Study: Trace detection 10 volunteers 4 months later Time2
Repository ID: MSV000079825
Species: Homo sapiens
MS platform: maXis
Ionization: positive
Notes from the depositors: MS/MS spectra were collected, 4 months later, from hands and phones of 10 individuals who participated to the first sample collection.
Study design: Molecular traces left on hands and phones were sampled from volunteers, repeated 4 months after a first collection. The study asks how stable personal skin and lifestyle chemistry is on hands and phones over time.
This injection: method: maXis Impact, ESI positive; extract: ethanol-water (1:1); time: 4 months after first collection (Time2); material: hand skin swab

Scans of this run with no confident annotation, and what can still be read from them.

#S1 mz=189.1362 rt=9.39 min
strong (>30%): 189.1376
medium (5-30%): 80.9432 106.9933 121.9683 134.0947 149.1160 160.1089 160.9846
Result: Tentative composition C12H17N2+. A better scan would help confirm this.

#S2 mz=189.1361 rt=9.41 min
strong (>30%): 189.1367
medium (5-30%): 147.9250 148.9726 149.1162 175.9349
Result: Tentative composition C12H17N2+. A better scan would help confirm this.

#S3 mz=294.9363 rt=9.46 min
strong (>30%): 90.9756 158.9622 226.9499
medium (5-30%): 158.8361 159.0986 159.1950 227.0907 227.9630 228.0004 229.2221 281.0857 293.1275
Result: Likely inorganic or metal-containing ion.

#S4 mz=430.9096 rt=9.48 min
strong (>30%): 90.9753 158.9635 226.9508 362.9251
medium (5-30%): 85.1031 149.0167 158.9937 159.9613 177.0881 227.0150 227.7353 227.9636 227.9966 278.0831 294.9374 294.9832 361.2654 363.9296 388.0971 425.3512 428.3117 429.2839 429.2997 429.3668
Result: Likely inorganic or metal-containing ion. A better scan would help confirm this.

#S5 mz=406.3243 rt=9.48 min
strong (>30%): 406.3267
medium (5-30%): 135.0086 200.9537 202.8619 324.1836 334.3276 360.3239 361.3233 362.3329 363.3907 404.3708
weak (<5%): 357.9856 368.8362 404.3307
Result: Tentative composition C23H45NNaO3+. Another ion of the same compound would help confirm this.

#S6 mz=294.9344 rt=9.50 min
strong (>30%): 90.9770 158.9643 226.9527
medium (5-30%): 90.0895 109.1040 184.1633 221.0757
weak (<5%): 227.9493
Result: Likely inorganic or metal-containing ion.

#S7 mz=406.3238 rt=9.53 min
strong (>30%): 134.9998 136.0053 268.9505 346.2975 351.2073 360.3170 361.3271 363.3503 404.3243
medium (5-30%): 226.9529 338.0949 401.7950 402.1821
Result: Tentative composition C23H45NNaO3+. Another ion of the same compound would help confirm this.

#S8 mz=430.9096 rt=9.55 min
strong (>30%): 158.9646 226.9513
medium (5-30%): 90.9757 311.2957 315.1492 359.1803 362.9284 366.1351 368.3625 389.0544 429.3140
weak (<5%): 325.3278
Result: Likely inorganic or metal-containing ion.

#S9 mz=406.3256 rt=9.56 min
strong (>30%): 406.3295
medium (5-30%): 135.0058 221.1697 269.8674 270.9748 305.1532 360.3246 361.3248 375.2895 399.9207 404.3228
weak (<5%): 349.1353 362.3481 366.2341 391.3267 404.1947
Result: Tentative composition C23H45NNaO3+. Another ion of the same compound would help confirm this.

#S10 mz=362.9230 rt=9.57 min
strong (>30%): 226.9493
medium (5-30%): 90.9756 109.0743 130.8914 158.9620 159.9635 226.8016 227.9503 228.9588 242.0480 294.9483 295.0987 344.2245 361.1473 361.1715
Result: Likely inorganic or metal-containing ion.

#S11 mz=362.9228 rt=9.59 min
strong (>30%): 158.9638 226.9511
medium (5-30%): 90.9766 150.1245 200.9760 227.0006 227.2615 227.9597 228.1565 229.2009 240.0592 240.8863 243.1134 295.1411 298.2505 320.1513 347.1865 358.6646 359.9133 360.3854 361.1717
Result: Likely inorganic or metal-containing ion. A better scan would help confirm this.

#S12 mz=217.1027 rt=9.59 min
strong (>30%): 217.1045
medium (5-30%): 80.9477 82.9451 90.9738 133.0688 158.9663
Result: Likely inorganic or metal-containing ion. A better scan would help confirm this.

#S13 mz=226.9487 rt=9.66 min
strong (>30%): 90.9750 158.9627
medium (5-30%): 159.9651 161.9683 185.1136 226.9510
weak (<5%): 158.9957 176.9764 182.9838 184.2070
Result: Likely salt cluster ion: C3HO4F3Na3+. A better scan would help confirm this.

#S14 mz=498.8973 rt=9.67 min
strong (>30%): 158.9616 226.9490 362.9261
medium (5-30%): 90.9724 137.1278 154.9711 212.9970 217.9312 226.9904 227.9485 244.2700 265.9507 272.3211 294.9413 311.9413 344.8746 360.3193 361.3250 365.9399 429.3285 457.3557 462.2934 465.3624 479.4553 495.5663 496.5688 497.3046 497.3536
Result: Likely inorganic or metal-containing ion. A better scan would help confirm this.

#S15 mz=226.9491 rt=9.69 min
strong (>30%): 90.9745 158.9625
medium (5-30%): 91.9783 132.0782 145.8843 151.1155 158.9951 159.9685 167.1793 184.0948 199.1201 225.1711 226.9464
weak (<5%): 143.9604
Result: Likely salt cluster ion: C3HO4F3Na3+. A better scan would help confirm this.

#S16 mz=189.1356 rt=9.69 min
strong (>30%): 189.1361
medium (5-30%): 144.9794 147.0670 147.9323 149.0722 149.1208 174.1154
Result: Tentative composition C12H17N2+. A better scan would help confirm this.

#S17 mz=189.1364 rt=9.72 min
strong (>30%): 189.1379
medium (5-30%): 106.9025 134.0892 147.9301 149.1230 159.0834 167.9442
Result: Tentative composition C12H17N2+. A better scan would help confirm this.

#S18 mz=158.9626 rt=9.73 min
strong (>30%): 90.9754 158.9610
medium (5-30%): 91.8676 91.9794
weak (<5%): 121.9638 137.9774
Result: Likely inorganic or metal-containing ion. A better scan would help confirm this.

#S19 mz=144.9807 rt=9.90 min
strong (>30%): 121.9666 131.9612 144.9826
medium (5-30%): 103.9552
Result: Likely inorganic or metal-containing ion.
